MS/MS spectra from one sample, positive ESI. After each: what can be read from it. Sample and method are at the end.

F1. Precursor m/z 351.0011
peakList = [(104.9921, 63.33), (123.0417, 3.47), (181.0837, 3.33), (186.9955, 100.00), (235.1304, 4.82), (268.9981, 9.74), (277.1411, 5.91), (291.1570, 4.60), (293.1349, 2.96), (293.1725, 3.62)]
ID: Likely salt cluster ion: C8H12O8Na5+. tR 3.8 min.

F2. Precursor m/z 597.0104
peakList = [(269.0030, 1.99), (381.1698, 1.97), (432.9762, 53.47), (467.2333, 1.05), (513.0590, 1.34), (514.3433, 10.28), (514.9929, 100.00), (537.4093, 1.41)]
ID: Likely salt cluster ion: C14H21O14Na8+. This scan alone may not settle the call. tR 3.8 min.

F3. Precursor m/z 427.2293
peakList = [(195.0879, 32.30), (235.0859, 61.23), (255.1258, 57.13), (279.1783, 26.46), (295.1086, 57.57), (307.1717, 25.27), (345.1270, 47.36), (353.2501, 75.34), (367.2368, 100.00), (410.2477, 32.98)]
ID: Ion formula C20H36NaO8+; adduct and structure open. This scan alone may not settle the call. Some main peaks are unassigned, so the spectrum may be mixed. tR 3.9 min.

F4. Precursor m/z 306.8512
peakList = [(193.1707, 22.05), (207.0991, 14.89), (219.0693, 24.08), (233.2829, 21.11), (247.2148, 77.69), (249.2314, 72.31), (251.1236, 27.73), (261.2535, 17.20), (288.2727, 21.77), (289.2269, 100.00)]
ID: No formula scored well. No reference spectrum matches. tR 3.9 min.

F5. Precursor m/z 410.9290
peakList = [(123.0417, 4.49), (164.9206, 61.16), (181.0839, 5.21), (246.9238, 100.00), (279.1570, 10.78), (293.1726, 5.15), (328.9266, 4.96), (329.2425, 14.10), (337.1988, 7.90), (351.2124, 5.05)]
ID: Reads as inorganic or metal-containing ion. tR 3.9 min.

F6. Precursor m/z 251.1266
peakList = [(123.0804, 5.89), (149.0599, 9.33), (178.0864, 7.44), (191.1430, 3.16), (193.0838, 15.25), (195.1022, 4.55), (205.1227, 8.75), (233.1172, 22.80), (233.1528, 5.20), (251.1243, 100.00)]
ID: Losses from the precursor: H2O to 233.1172, CH2O2 to 205.1227. Fragments with one fitting formula: 123.0804 C8H11O+. No formula scored well. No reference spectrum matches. tR 4.0 min.

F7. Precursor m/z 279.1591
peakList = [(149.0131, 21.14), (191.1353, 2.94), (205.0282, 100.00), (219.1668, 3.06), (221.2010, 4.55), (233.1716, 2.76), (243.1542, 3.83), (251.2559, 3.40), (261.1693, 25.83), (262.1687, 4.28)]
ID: Ion formula C16H23O4+; adduct and structure open. This scan alone may not settle the call. Some main peaks are unassigned, so the spectrum may be mixed. tR 4.3 min.

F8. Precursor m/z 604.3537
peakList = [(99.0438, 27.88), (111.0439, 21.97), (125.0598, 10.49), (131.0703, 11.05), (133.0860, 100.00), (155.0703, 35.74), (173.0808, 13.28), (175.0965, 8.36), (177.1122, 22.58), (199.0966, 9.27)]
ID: C26H54NO14+; most likely C26H50O14 as [M+NH4]+. No structure assigned. tR 4.3 min.
Peak assignments: 199.0966: C10H15O4+; 177.1122: C8H17O4+; 175.0965: C8H15O4+; 173.0808: C8H13O4+; 155.0703: C8H11O3+; 133.0860: C6H13O3+; 131.0703: C6H11O3+; 125.0598: C7H9O2+; 111.0439: C6H7O2+; 99.0438: C5H7O2+

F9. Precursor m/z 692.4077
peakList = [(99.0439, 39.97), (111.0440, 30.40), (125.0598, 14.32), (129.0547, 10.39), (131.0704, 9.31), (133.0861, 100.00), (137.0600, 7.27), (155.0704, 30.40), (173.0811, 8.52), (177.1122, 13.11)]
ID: Tentative composition C30H62NO16+. tR 4.4 min.
Peak assignments: 177.1122: C8H17O4+; 173.0811: C8H13O4+; 155.0704: C8H11O3+; 137.0600: C8H9O2+; 133.0861: C6H13O3+; 131.0704: C6H11O3+; 129.0547: C6H9O3+; 125.0598: C7H9O2+; 111.0440: C6H7O2+; 99.0439: C5H7O2+

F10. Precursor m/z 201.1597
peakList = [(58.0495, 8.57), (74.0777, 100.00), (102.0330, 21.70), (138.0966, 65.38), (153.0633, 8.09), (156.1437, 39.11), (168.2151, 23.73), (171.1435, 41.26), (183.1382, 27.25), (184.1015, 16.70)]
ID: Tentative composition C10H21N2O2+. This scan alone may not settle the call. Some main peaks are unassigned, so the spectrum may be mixed. tR 4.4 min.

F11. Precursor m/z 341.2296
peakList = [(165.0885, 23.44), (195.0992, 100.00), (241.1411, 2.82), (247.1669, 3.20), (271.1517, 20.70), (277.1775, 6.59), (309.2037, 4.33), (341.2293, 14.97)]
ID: Candidate ion formulas, none certain: C17H34NaO5+ 0.21. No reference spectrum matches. tR 4.4 min.

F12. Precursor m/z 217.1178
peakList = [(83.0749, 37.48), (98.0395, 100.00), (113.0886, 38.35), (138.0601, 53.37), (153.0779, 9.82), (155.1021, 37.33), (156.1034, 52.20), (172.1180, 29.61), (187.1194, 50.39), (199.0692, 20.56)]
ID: Tentative composition C9H17N2O4+. This scan alone may not settle the call. Some main peaks are unassigned, so the spectrum may be mixed. tR 4.6 min.

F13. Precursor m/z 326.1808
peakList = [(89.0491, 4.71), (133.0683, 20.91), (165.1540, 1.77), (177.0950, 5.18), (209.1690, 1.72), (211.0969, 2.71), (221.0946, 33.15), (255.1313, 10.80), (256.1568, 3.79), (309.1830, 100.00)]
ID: Ion formula C13H28NO8+; adduct and structure open. This scan alone may not settle the call. Some main peaks are unassigned, so the spectrum may be mixed. tR 4.7 min.

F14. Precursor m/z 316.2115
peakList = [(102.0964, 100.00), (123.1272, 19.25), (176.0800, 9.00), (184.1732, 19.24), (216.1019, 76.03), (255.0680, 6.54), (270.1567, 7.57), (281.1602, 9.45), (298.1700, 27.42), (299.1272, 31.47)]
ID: Ion formula C16H30NO5+; adduct and structure open. This scan alone may not settle the call. Some main peaks are unassigned, so the spectrum may be mixed. tR 4.7 min.

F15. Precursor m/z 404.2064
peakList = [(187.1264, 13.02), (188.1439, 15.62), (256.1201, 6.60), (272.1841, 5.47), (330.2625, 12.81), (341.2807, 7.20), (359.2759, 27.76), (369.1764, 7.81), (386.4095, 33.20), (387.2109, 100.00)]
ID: Tentative composition C22H30NO6+. Some main peaks are unassigned, so the spectrum may be mixed. tR 4.8 min.

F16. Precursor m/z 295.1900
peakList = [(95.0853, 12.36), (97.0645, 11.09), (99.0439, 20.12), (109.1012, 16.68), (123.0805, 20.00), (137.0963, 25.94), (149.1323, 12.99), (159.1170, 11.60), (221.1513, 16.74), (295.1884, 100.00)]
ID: Losses from the precursor: C6H10O4 to 149.1323. Fragments with one fitting formula: 159.1170 C12H15+, 149.1323 C11H17+, 137.0963 C9H13O+, 123.0805 C8H11O+, 109.1012 C8H13+, 95.0853 C7H11+. No formula scored well. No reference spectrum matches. tR 4.9 min.

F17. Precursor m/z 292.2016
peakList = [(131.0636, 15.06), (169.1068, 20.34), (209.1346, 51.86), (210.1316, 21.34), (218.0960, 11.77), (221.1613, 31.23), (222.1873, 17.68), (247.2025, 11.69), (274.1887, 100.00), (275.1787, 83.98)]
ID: Tentative composition C16H26N3O2+. tR 5.0 min.

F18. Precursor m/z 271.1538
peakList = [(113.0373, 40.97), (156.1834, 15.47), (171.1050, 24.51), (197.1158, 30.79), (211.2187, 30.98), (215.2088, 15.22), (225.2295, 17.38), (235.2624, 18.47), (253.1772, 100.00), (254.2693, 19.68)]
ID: Ion formula C14H23O5+; adduct and structure open. This scan alone may not settle the call. Some main peaks are unassigned, so the spectrum may be mixed. tR 5.0 min.

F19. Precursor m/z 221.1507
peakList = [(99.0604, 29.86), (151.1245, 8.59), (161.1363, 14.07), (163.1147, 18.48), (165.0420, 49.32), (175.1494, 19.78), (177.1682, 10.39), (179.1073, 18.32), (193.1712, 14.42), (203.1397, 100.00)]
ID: Tentative composition C12H22NaO2+. Some main peaks are unassigned, so the spectrum may be mixed. tR 5.0 min.

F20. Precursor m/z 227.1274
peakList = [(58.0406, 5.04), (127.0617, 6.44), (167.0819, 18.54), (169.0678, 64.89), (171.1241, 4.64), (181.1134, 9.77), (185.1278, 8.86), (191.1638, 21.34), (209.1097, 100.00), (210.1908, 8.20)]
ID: Ion formula C12H19O4+; adduct and structure open. This scan alone may not settle the call. Some main peaks are unassigned, so the spectrum may be mixed. tR 5.1 min.

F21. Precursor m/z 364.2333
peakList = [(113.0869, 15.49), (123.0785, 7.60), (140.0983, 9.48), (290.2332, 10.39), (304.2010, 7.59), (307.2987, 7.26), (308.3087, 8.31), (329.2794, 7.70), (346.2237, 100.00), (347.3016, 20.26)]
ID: Losses from the precursor: H2O to 346.2237, C2H2O3 to 290.2332. Candidate ion formulas, none certain: C17H34NO7+ 0.49. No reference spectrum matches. tR 5.4 min.

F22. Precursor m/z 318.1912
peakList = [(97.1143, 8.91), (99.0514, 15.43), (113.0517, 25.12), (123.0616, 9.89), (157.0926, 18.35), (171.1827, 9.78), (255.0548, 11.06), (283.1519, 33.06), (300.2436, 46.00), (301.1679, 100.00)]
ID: Ion formula C15H28NO6+; adduct and structure open. This scan alone may not settle the call. tR 5.4 min.

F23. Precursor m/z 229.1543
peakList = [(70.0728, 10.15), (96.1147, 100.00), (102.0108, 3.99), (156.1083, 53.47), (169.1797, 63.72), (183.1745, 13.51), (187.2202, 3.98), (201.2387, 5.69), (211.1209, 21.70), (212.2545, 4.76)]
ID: Ion formula C11H21N2O3+; adduct and structure open. This scan alone may not settle the call. Some main peaks are unassigned, so the spectrum may be mixed. tR 5.5 min.

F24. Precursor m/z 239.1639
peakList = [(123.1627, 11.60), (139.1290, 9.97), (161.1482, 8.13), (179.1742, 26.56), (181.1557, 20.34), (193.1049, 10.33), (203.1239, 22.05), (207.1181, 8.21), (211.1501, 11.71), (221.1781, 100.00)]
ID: Tentative composition C14H23O3+. This scan alone may not settle the call. Some main peaks are unassigned, so the spectrum may be mixed. tR 5.5 min.

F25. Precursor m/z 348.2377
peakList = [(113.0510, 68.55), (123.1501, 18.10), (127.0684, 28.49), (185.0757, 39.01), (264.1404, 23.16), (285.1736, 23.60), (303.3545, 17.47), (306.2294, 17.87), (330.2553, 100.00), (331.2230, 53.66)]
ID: Tentative composition C17H34NO6+. This scan alone may not settle the call. Some main peaks are unassigned, so the spectrum may be mixed. tR 5.5 min.

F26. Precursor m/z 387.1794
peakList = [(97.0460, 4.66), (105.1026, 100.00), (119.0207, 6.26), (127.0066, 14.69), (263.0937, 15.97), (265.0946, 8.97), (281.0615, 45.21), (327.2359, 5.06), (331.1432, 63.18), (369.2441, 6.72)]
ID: Tentative composition C22H27O6+. This scan alone may not settle the call. Some main peaks are unassigned, so the spectrum may be mixed. tR 5.6 min.

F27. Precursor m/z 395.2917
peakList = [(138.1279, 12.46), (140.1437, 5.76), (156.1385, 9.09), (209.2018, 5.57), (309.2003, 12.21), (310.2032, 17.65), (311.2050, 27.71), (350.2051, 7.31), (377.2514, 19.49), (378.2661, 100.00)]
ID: Losses from the precursor: NH3 to 378.2661. Fragments with one fitting formula: 156.1385 C9H18NO+, 140.1437 C9H18N+, 138.1279 C9H16N+. No formula scored well. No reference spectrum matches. tR 5.7 min.

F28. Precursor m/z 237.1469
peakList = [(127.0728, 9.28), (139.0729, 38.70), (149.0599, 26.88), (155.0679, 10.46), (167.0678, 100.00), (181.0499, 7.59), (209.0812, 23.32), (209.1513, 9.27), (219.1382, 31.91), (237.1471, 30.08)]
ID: C14H21O3+; most likely C14H20O3 as [M+H]+. No structure assigned. Some main peaks are unassigned, so the spectrum may be mixed. tR 5.7 min.

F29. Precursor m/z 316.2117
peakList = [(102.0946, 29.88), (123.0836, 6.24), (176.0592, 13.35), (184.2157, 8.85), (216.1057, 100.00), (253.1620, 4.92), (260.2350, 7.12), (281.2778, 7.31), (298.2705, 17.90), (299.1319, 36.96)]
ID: Ion formula C16H30NO5+; adduct and structure open. This scan alone may not settle the call. Some main peaks are unassigned, so the spectrum may be mixed. tR 5.7 min.

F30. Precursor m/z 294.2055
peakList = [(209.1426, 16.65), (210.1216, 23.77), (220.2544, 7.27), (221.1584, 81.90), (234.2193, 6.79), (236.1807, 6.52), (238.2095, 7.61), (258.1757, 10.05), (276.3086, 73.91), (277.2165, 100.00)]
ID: Tentative composition C17H28NO3+. This scan alone may not settle the call. Some main peaks are unassigned, so the spectrum may be mixed. tR 5.7 min.

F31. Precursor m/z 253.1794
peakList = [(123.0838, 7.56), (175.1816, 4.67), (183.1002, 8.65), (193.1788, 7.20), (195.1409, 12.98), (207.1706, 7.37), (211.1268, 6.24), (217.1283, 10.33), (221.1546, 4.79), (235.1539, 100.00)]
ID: Ion formula C15H25O3+; adduct and structure open. This scan alone may not settle the call. Some main peaks are unassigned, so the spectrum may be mixed. tR 5.8 min.

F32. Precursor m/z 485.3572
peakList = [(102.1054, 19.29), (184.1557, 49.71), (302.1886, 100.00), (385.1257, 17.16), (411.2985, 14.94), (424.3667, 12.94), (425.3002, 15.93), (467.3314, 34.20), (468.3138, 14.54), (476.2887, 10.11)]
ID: Tentative composition C26H49N2O6+. This scan alone may not settle the call. Some main peaks are unassigned, so the spectrum may be mixed. tR 6.1 min.

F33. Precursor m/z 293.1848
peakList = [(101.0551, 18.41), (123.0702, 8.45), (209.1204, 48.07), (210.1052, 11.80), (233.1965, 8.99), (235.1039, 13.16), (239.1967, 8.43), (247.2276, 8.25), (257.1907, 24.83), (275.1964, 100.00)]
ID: Ion formula C16H25N2O3+; adduct and structure open. This scan alone may not settle the call. tR 6.1 min.

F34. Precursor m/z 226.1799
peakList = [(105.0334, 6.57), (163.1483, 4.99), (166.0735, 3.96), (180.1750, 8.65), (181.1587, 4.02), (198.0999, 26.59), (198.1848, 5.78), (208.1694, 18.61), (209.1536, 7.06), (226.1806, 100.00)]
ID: Ion formula C13H24NO2+; adduct and structure open. tR 6.1 min.
Peak assignments: 226.1806: C13H24NO2+ (precursor); 209.1536: C13H21O2+ (NH3 lost); 208.1694: C13H22NO+ (H2O lost); 198.1848: C12H24NO+ (CO lost); 181.1587: C12H21O+ (CH3NO lost); 180.1750: C12H22N+ (CH2O2 lost); 163.1483: C12H19+ (CH5NO2 lost); 105.0334: C7H5O+

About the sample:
Organism or sample type: Homo sapiens
Mass spectrometer: LTQ Orbitrap Velos
Material: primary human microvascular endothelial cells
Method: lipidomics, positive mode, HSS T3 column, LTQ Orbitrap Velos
Time: 36 h
Treatment: icMERS-CoV infection
Extract: MPLEx chloroform phase (lipids)
Project: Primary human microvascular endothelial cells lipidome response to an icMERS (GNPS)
